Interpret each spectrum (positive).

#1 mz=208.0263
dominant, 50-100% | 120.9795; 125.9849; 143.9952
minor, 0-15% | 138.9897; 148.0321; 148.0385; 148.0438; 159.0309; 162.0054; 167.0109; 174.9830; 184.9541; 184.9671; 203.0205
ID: Likely calcium adduct ion: CaC8H10NO3+. RT 907 s.

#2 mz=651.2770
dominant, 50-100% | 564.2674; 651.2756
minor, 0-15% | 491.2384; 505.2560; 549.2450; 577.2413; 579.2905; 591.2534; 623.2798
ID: No confident formula. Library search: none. RT 682 s.

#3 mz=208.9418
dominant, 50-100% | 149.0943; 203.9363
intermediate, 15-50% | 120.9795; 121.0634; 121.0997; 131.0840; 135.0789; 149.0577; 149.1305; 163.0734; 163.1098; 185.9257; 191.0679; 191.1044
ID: No confident formula. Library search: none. RT 872 s.

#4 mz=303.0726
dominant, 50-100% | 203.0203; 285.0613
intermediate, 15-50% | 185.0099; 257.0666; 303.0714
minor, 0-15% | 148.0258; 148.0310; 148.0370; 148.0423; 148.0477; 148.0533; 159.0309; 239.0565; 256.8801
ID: Mass differences fit H2O to 285.0613, CH2O2 to 257.0666, CH2O2 + H2O to 239.0565. No confident formula. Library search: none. RT 914 s.

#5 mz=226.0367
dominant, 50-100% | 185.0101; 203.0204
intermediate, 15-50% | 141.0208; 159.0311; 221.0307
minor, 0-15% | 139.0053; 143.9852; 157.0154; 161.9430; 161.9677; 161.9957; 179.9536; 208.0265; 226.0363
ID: Likely calcium adduct ion: CaC8H12NO4+. RT 855 s.

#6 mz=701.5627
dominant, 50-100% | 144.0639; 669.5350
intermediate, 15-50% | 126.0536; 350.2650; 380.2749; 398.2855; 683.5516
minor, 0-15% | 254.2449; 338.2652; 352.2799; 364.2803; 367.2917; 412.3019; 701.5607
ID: Mass differences fit H2O to 683.5516, CH4O to 669.5350. By mass alone: 144.0639 C6H10NO3+, 126.0536 C6H8NO2+. No confident formula. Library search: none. RT 808 s.

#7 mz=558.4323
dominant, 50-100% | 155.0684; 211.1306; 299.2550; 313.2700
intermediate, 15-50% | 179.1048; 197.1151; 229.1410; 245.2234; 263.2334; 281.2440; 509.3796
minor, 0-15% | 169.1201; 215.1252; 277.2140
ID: Formula candidates: C31H60NO7+ 0.67. Assuming C31H60NO7+: main product ions: 509.3796 C30H53O6+, 313.2700 C19H37O3+, 299.2550 C18H35O3+, 281.2440 C18H33O2+, 277.2140 C18H29O2+, 263.2334 C18H31O+, 245.2234 C18H29+, 229.1410 C12H21O4+, 215.1252 C11H19O4+, 211.1306 C12H19O3+, 197.1151 C11H17O3+, 179.1048 C11H15O2+, 169.1201 C10H17O2+, 155.0684 C8H11O3+. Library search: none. RT 706 s.

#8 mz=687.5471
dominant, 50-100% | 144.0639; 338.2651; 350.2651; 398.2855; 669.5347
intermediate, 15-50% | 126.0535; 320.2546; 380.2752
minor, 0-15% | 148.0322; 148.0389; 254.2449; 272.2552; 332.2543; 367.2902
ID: Mass differences fit H2O to 669.5347. By mass alone: 144.0639 C6H10NO3+, 126.0535 C6H8NO2+. No confident formula. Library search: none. RT 783 s.

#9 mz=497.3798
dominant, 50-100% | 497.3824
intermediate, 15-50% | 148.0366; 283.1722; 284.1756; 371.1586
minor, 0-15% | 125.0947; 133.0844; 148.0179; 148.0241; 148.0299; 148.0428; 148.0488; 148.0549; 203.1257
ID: By mass alone: 133.0844 C6H13O3+, 125.0947 C8H13O+. No confident formula. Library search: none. RT 715 s.

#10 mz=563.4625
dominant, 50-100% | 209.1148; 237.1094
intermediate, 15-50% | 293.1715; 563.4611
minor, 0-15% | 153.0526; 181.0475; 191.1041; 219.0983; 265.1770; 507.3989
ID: Tentative composition C35H63O5+. RT 795 s.
Peak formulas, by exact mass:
m/z 153.0526 C8H9O3+
m/z 181.0475 C9H9O4+
m/z 209.1148 C12H17O3+
m/z 237.1094 C13H17O4+
m/z 293.1715 C17H25O4+
m/z 507.3989 C31H55O5+ (C4H8 lost)
m/z 563.4611 C35H63O5+ precursor

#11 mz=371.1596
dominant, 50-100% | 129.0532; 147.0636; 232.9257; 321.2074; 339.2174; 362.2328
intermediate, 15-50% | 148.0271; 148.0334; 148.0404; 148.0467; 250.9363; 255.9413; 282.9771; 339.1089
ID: By mass alone: 147.0636 C6H11O4+, 129.0532 C6H9O3+. No confident formula. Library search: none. RT 831 s.

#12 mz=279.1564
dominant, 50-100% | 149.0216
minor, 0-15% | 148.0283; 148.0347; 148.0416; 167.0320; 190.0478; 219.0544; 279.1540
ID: Tentative composition C16H23O4+. This spectrum alone may not be enough to confirm it. RT 700 s.
Peak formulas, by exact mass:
m/z 149.0216 C8H5O3+
m/z 279.1540 C16H23O4+ precursor

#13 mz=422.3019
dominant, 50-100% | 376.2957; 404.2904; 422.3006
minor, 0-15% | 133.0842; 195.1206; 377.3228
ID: Mass differences fit H2O to 404.2904, CH2O2 to 376.2957. Formula candidates: C28H40NO2+ 0.93. The first would be C28H39NO2 as [M+H]+. Assuming C28H40NO2+: peaks explained: 404.2904 C28H38NO+, 376.2957 C27H38N+. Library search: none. RT 691 s.

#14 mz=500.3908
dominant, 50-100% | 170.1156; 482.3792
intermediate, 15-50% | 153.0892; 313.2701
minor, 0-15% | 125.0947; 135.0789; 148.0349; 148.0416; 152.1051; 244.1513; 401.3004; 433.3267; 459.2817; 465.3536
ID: Ion C28H54NO6+, likely [M+H]+ of C28H53NO6; structure open. RT 665 s.
Peak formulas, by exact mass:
m/z 125.0947 C8H13O+
m/z 135.0789 C9H11O+
m/z 152.1051 C9H14NO+
m/z 153.0892 C9H13O2+
m/z 170.1156 C9H16NO2+
m/z 244.1513 C12H22NO4+
m/z 313.2701 C19H37O3+
m/z 401.3004 C26H41O3+ (C2H13NO3 lost)
m/z 433.3267 C27H45O4+ (CH9NO2 lost)
m/z 465.3536 C28H49O5+ (H2O + NH3 lost)
m/z 482.3792 C28H52NO5+ (H2O lost)

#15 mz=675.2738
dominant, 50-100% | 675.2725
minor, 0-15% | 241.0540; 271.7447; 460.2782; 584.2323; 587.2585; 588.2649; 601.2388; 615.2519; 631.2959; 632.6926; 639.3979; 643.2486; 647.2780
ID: Ion C37H40N4NaO7+, likely [M+Na]+ of C37H40N4O7; structure open. A better scan would help confirm this. RT 699 s.
Structure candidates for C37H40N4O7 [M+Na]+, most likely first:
C=Cc1c(C)c2cc3nc(c4c5nc(cc6[nH]c(cc1[nH]2)c(C)c6CC)C(C)=C5C(=O)OC4(OC)C(=O)OC)C(CCC(=O)OC)C3C: 0.13
C=Cc1c(C)c2cc3nc(c(C(=O)C(=O)OC)c4nc(cc5[nH]c(cc1[nH]2)c(C)c5CC)C(C)=C4C(=O)OC)C(CCC(=O)OC)C3C (in silico): 0.03
not listed: 0.84
Peak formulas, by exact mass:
m/z 241.0540 C8H9N4O5+
m/z 460.2782 C28H36N4O2+•
m/z 584.2323 C33H34N3O7+ (C4H6NNa lost)
m/z 587.2585 C36H35N4O4+ (CH5NaO3 lost)
m/z 601.2388 C36H33N4O5+ (CH7NaO2 lost)
m/z 615.2519 C35H36N4NaO5+ (C2H4O2 lost)
m/z 647.2780 C36H40N4NaO6+ (CO lost)
m/z 675.2725 C37H40N4NaO7+ precursor

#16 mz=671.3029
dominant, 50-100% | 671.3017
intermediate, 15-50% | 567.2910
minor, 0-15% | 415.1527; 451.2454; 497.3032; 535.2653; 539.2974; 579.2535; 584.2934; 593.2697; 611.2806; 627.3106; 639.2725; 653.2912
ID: Mass differences fit H2O to 653.2912, C2H4O2 to 611.2806. Formula candidates: C40H44N2NaO6+ 0.31; C31H52NaO12S+ 0.25. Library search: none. RT 654 s.

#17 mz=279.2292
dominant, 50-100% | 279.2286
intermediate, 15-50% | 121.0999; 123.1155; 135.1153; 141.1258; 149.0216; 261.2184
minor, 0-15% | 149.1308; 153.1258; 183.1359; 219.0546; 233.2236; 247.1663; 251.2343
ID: Composition C18H31O2+; not identified further. Possibly formed in the source. RT 641 s.
Peak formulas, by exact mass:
m/z 121.0999 C9H13+
m/z 123.1155 C9H15+
m/z 135.1153 C10H15+
m/z 141.1258 C9H17O+
m/z 149.1308 C11H17+
m/z 153.1258 C10H17O+
m/z 183.1359 C11H19O2+ (C7H12 lost)
m/z 233.2236 C17H29+ (CH2O2 lost)
m/z 251.2343 C17H31O+ (CO lost)
m/z 261.2184 C18H29O+ (H2O lost)
m/z 279.2286 C18H31O2+ precursor

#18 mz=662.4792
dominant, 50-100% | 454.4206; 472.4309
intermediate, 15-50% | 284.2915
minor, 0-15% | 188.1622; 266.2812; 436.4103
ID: Tentative composition C35H68NO10+. RT 701 s.
Peak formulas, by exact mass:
m/z 188.1622 C10H22NO2+
m/z 266.2812 C18H36N+
m/z 284.2915 C18H38NO+
m/z 436.4103 C28H54NO2+
m/z 454.4206 C28H56NO3+
m/z 472.4309 C28H58NO4+

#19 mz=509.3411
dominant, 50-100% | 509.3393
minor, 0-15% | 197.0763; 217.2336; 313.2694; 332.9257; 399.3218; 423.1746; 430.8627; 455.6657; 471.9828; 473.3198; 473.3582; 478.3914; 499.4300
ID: Mass differences fit 2 H2O to 473.3198. No confident formula. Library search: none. RT 693 s.

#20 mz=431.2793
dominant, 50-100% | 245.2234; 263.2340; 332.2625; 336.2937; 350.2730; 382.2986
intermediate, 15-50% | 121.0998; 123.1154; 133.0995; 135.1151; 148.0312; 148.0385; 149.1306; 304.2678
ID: By mass alone: 149.1306 C11H17+, 135.1151 C10H15+, 133.0995 C10H13+, 123.1154 C9H15+, 121.0998 C9H13+. No confident formula. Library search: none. RT 654 s.

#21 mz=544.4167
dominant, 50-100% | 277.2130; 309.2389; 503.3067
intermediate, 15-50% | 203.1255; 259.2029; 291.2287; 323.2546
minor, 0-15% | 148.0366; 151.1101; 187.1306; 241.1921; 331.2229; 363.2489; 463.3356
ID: Ion C30H58NO7+, likely [M+NH4]+ of C30H54O7; structure open. RT 677 s.
Peak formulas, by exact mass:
m/z 151.1101 C10H15O+
m/z 187.1306 C10H19O3+
m/z 203.1255 C10H19O4+
m/z 241.1921 C18H25+
m/z 259.2029 C18H27O+
m/z 277.2130 C18H29O2+
m/z 291.2287 C19H31O2+
m/z 309.2389 C19H33O3+
m/z 323.2546 C20H35O3+
m/z 463.3356 C28H47O5+ (C2H11NO2 lost)

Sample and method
Listed for the study as a whole: Synechococcus, environmental samples
Mass spectrometer: Orbitrap Fusion
Preparation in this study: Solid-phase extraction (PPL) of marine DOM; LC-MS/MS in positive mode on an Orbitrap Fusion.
This injection: material: algal extract diluted in marine DOM; method: positive mode MS2, Orbitrap Fusion
Data set: DOM Interlab-LCMS 2021 - lab20
